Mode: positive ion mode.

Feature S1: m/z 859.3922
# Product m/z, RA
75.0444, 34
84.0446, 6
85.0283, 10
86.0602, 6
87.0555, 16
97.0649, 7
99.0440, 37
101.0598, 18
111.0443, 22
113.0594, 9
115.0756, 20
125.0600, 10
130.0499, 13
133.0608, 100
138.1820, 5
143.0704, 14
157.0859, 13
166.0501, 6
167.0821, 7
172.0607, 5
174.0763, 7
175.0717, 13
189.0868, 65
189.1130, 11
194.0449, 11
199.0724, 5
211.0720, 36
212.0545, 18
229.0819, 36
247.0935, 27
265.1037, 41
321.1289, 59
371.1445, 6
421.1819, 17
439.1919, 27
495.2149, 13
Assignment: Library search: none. No formula scored well. By mass alone: 174.0763 C7H12NO4+, 157.0859 C8H13O3+, 143.0704 C7H11O3+, 130.0499 C5H8NO3+, 125.0600 C7H9O2+, 115.0756 C6H11O2+, 113.0594 C6H9O2+, 111.0443 C6H7O2+, 101.0598 C5H9O2+, 99.0440 C5H7O2+, 97.0649 C6H9O+, 87.0555 C3H7N2O+, 86.0602 C4H8NO+, 85.0283 C4H5O2+, 84.0446 C4H6NO+, 75.0444 C3H7O2+. Eluted at 82 s.

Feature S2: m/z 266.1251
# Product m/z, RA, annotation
84.0812, 1, 
139.0752, 1, 
150.0775, 18, C6H8N5+ (C5H8O3 lost)
159.0640, 1, 
166.0865, 1, 
167.0819, 1, 
176.0698, 2, 
182.0496, 6, 
190.0501, 1, 
191.0814, 1, 
193.0975, 2, 
194.0496, 22, 
205.0959, 22, C9H11N5O+•
206.0845, 2, 
206.1037, 16, C9H12N5O+ (C2H4O2 lost)
207.0753, 16, C8H9N5O2+•
220.1193, 12, C10H14N5O+ (CH2O2 lost)
221.0907, 10, C9H11N5O2+•
221.1273, 1, 
222.0985, 35, C9H12N5O2+ (C2H4O lost)
222.1601, 3, 
230.1028, 5, C11H12N5O+ (2 H2O lost)
231.0692, 2, 
248.1145, 54, C11H14N5O2+ (H2O lost)
249.1241, 1, 
266.1251, 100, C11H16N5O3+ (precursor)
Assignment: C11H16N5O3+; most likely C11H15N5O3 as [M+H]+. No structure assigned. Estimated probability 0.88. Eluted at 103 s.
Chance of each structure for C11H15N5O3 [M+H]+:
CC(O)C(O)c1cnc2[nH]c(N(C)C)nc(=O)c2n1 (in silico): 0.16
other: 0.84

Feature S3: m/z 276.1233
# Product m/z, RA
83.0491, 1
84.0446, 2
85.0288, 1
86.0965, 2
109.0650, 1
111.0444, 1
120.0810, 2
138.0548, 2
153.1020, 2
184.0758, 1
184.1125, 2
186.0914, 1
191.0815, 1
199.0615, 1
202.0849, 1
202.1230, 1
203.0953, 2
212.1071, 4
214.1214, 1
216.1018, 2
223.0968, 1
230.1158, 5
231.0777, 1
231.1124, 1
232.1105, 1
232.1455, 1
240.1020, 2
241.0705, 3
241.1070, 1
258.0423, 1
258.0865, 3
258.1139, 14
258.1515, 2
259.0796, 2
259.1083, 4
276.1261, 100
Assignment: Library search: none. No formula scored well. Neutral losses: 2 H2O to 240.1020, C2H4O2 to 216.1018, CH2O2 + H2O to 212.1071. By mass alone: 153.1020 C8H13N2O+, 138.0548 C7H8NO2+, 120.0810 C8H10N+, 111.0444 C6H7O2+, 109.0650 C7H9O+, 86.0965 C5H12N+, 85.0288 C4H5O2+, 84.0446 C4H6NO+, 83.0491 C5H7O+. Eluted at 137 s.

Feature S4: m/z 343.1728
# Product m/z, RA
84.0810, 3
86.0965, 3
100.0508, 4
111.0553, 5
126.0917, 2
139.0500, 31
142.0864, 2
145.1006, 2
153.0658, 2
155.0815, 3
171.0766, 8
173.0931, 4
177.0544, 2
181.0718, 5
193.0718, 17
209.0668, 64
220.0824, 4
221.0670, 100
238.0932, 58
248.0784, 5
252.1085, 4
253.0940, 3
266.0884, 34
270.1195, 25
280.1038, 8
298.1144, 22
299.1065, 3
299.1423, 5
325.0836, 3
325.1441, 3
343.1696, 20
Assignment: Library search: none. No formula scored well. Neutral losses: C2H7N to 298.1144. By mass alone: 171.0766 C7H11N2O3+, 139.0500 C6H7N2O2+, 111.0553 C5H7N2O+. Eluted at 140 s.

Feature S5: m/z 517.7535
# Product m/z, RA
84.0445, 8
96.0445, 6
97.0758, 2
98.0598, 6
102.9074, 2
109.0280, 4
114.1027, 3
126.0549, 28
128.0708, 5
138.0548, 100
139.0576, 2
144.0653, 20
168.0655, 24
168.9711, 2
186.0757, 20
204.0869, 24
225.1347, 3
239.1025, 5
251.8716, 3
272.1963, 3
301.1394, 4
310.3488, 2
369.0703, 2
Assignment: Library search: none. No formula scored well. By mass alone: 168.0655 C8H10NO3+, 144.0653 C6H10NO3+, 138.0548 C7H8NO2+, 126.0549 C6H8NO2+, 98.0598 C5H8NO+, 96.0445 C5H6NO+, 84.0445 C4H6NO+. Eluted at 149 s.

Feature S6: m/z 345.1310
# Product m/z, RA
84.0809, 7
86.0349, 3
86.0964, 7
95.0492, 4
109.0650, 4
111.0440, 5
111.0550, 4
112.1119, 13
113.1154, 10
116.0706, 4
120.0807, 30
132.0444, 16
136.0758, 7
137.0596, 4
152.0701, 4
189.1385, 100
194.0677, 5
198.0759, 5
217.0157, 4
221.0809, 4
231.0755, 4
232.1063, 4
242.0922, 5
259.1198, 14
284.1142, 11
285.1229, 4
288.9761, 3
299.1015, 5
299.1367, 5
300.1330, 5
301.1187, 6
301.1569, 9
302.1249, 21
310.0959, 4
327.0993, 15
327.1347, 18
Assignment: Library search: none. No formula scored well. Neutral losses: HNCO to 302.1249. By mass alone: 136.0758 C8H10NO+, 120.0807 C8H10N+, 112.1119 C7H14N+, 86.0964 C5H12N+, 84.0809 C5H10N+. Eluted at 161 s.

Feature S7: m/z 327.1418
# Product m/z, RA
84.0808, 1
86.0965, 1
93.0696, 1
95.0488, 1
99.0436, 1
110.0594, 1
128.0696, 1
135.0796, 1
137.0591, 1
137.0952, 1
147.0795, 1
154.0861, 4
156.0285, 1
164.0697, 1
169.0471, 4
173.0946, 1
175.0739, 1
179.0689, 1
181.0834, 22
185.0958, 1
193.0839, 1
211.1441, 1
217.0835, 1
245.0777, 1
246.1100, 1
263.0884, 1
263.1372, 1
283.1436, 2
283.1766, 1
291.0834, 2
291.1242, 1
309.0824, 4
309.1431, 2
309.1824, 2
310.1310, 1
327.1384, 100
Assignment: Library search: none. No formula scored well. Neutral losses: C6H10O4 to 181.0834. By mass alone: 154.0861 C8H12NO2+, 99.0436 C5H7O2+, 95.0488 C6H7O+, 86.0965 C5H12N+, 84.0808 C5H10N+. Eluted at 175 s.

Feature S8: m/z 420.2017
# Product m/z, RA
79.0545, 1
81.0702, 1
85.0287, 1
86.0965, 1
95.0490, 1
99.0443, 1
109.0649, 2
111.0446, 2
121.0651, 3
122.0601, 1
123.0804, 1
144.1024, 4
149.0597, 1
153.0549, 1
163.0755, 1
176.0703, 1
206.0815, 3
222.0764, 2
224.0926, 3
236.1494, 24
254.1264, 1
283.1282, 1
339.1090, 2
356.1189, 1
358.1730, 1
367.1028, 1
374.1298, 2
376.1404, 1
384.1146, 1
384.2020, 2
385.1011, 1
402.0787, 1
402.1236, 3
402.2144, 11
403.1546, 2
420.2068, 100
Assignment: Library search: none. No formula scored well. By mass alone: 153.0549 C8H9O3+, 144.1024 C7H14NO2+, 121.0651 C8H9O+, 109.0649 C7H9O+, 85.0287 C4H5O2+. Eluted at 176 s.

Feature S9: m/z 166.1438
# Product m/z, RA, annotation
89.0597, 5, C4H9O2+ (C3H11NO lost)
103.0754, 100, C5H11O2+ (C2H9NO lost)
106.0652, 3, 
117.0910, 29, C6H13O2+ (CH7NO lost)
120.0807, 7, 
124.0756, 5, 
138.0549, 4, 
138.0914, 2, 
148.0393, 5, 
148.0752, 12, 
149.1172, 30, C7H17O3+ (NH3 lost)
Assignment: Tentative composition C7H20NO3+. This spectrum alone may not be enough to confirm it. Estimated probability 0.83. Eluted at 218 s.

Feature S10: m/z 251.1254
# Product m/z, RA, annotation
93.0698, 17, C7H9+ (C5H11NaO4 lost)
95.0855, 18, C7H11+ (C5H9NaO4 lost)
99.0440, 21, C5H7O2+ (C7H13NaO2 lost)
105.0699, 20, C8H9+ (C4H11NaO4 lost)
107.0855, 19, C8H11+ (C4H9NaO4 lost)
109.0646, 23, C7H9O+ (C5H11NaO3 lost)
119.0852, 25, C9H11+ (C3H9NaO4 lost)
123.0803, 20, 
131.0855, 20, C10H11+ (C2H9NaO4 lost)
133.1011, 19, 
135.0803, 22, 
145.0646, 19, C10H9O+ (C2H11NaO3 lost)
145.1011, 37, C11H13+ (CH7NaO4 lost)
149.0961, 24, C10H13O+ (C2H7NaO3 lost)
159.0800, 21, C11H11O+ (CH9NaO3 lost)
163.0753, 23, C10H11O2+ (C2H9NaO2 lost)
163.1109, 23, C11H15O+ (CH5NaO3 lost)
173.0962, 21, C12H13O+ (H7NaO3 lost)
177.0890, 25, C9H14NaO2+ (C3H6O2 lost)
187.0748, 17, 
187.1113, 29, 
191.0679, 28, C9H12NaO3+ (C3H8O lost)
191.1055, 25, 
205.0858, 33, 
205.1224, 25, 
206.1173, 18, 
207.1137, 28, 
215.0321, 23, 
215.1066, 19, 
219.1129, 30, 
233.0412, 29, 
233.0927, 36, 
233.1177, 25, 
233.1293, 32, 
234.0761, 17, 
251.1242, 100, C12H20NaO4+ (precursor)
Assignment: Tentative composition C12H20NaO4+. Estimated probability 0.63. Eluted at 220 s.

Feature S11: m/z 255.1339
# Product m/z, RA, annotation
81.0337, 17, C5H5O+ (C7H14N2O3 lost)
81.0700, 8, C6H9+ (C6H10N2O4 lost)
84.0808, 9, C5H10N+ (C7H9NO4 lost)
93.0700, 8, C7H9+ (C5H10N2O4 lost)
95.0492, 9, C6H7O+ (C6H12N2O3 lost)
107.0855, 11, C8H11+ (C4H8N2O4 lost)
109.0649, 12, C7H9O+ (C5H10N2O3 lost)
121.0651, 9, C8H9O+ (C4H10N2O3 lost)
121.1015, 8, 
123.0803, 8, 
125.0597, 14, C7H9O2+ (C5H10N2O2 lost)
130.0649, 17, C9H8N+ (C3H11NO4 lost)
135.0803, 17, 
137.0599, 10, C8H9O2+ (C4H10N2O2 lost)
149.0959, 15, C10H13O+ (C2H6N2O3 lost)
151.0755, 12, C9H11O2+ (C3H8N2O2 lost)
152.0705, 72, C8H10NO2+ (C4H9NO2 lost)
156.0443, 14, C10H6NO+ (C2H13NO3 lost)
163.0753, 16, C10H11O2+ (C2H8N2O2 lost)
163.1121, 9, C11H15O+ (CH4N2O3 lost)
174.0550, 18, C10H8NO2+ (C2H11NO2 lost)
177.0906, 15, C11H13O2+ (CH6N2O2 lost)
178.0863, 11, C10H12NO2+ (C2H7NO2 lost)
186.1363, 32, 
191.0691, 13, 
191.1061, 16, 
192.1016, 27, C11H14NO2+ (CH5NO2 lost)
195.1139, 100, 
209.0443, 11, 
209.0804, 12, C11H13O4+ (CH6N2 lost)
219.1010, 19, 
220.0963, 9, C12H14NO3+ (H2O + NH3 lost)
237.1110, 31, 
238.0713, 14, 
238.1072, 50, C12H16NO4+ (NH3 lost)
255.1355, 50, C12H19N2O4+ (precursor)
Assignment: The ion is C12H19N2O4+. Estimated probability 0.99. Eluted at 223 s.
Chance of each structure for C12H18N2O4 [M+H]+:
NCCCNC(Cc1ccc(O)c(O)c1)C(=O)O (in silico): 0.12
other: 0.88

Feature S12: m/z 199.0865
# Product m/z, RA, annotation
79.0543, 2, 
81.0701, 3, 
83.0493, 4, 
93.0699, 6, 
95.0492, 8, C6H7O+ (C6H4N2 lost)
95.0855, 5, 
97.0648, 6, 
99.0439, 3, 
105.0698, 2, 
107.0855, 11, 
109.0650, 3, 
109.1011, 4, 
111.0077, 2, 
111.0805, 4, 
121.0646, 2, 
121.1011, 8, 
123.0804, 3, 
125.0024, 6, 
125.0596, 8, 
125.0962, 5, 
135.0806, 5, 
135.1167, 4, 
139.0753, 7, 
139.1117, 25, 
140.0467, 8, 
153.0911, 11, 
154.0651, 3, 
155.0702, 3, 
158.0028, 3, 
163.0758, 3, 
163.1119, 4, 
181.0320, 2, 
181.0496, 2, 
181.0752, 100, C12H9N2+ (H2O lost)
181.1204, 6, 
199.0863, 82, C12H11N2O+ (precursor)
Assignment: C12H11N2O+; most likely C12H10N2O as [M+H]+. No structure assigned. Estimated probability 0.79. Eluted at 236 s.
Chance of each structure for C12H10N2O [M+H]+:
4-Nitrosodiphenylamine, O=Nc1ccc(Nc2ccccc2)cc1: 0.25
other: 0.75

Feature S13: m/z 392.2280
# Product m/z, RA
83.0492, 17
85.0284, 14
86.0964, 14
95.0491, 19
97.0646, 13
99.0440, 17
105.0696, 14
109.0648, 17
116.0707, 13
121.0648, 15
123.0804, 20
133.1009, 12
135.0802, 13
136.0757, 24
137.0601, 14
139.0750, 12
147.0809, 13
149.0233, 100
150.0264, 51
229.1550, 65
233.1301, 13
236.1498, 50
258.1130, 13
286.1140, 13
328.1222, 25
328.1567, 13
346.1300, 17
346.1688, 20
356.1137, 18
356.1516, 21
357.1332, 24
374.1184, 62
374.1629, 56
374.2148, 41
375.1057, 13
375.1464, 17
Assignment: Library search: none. No formula scored well. By mass alone: 137.0601 C8H9O2+, 136.0757 C8H10NO+, 121.0648 C8H9O+, 116.0707 C5H10NO2+, 109.0648 C7H9O+, 105.0696 C8H9+, 99.0440 C5H7O2+, 97.0646 C6H9O+, 95.0491 C6H7O+, 86.0964 C5H12N+, 85.0284 C4H5O2+, 83.0492 C5H7O+. Eluted at 238 s.

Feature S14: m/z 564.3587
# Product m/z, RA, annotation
83.0493, 5, C5H7O+
86.0965, 9, 
87.0441, 14, C4H7O2+
89.0597, 100, C4H9O2+ from *CCOCCO
95.0491, 9, C6H7O+
99.0440, 6, C5H7O2+
109.0641, 8, C7H9O+
109.1015, 6, C8H13+
119.0854, 5, C9H11+
125.0598, 7, C7H9O2+
133.0858, 65, 
135.0801, 6, 
177.1117, 27, C8H17O4+ from *CCOCCOCCOCCO
237.0756, 6, C12H13O5+
256.0151, 61, 
258.0122, 72, 
379.0457, 6, 
441.1551, 7, 
547.3331, 7, C24H51O13+ (NH3 lost)
Assignment: Likely dodecaethylene glycol, OCCOCCOCCOCCOCCOCCOCCOCCOCCOCCOCCOCCO (C24H50O13, [M+NH4]+). Likely class: Organooxygen compounds. Estimated probability 0.80. Eluted at 270 s.
Chance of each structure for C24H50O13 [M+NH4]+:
dodecaethylene glycol, OCCOCCOCCOCCOCCOCCOCCOCCOCCOCCOCCOCCO: 0.80
other: 0.20

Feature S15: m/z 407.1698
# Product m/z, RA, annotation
95.0491, 20, C6H7O+
99.0440, 20, C5H7O2+
107.0855, 20, C8H11+
109.0650, 22, C7H9O+
123.0805, 21, 
135.0803, 20, 
137.0596, 20, C8H9O2+
151.0753, 20, C9H11O2+
173.0963, 21, C12H13O+
183.1172, 19, C14H15+
187.1116, 21, C13H15O+
211.1128, 22, 
213.0906, 20, C14H13O2+ (C7H14O6 lost)
215.1071, 21, C14H15O2+ (C7H12O6 lost)
227.1067, 24, C15H15O2+ (C6H12O6 lost)
257.1172, 18, C16H17O3+ (C5H10O5 lost)
269.1177, 21, C17H17O3+ (C4H10O5 lost)
283.0975, 20, 
283.1338, 30, C18H19O3+ (C3H8O5 lost)
297.1480, 29, C19H21O3+ (C2H6O5 lost)
299.1282, 20, C18H19O4+ (C3H8O4 lost)
301.1433, 23, C18H21O4+ (C3H6O4 lost)
311.1289, 21, 
315.1241, 21, 
325.1437, 35, C20H21O4+ (CH6O4 lost)
329.1389, 20, C19H21O5+ (C2H6O3 lost)
343.1182, 19, C19H19O6+ (C2H8O2 lost)
343.1542, 43, C20H23O5+ (CH2O2 + H2O lost)
361.1249, 28, 
361.1678, 34, 
371.1494, 45, C21H23O6+ (2 H2O lost)
389.1218, 27, 
389.1618, 61, 
390.1568, 23, 
390.2013, 36, 
407.1690, 100, C21H27O8+ (precursor)
Assignment: The ion is C21H27O8+. Estimated probability 0.94. Eluted at 299 s.

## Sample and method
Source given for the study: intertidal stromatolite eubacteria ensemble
MS platform: Q Exactive
Method: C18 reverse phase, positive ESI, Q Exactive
Site: S8
Material: pool water (dissolved organic matter)
Setting: stromatolite barrage pool
Extract: methanol (100%)
Data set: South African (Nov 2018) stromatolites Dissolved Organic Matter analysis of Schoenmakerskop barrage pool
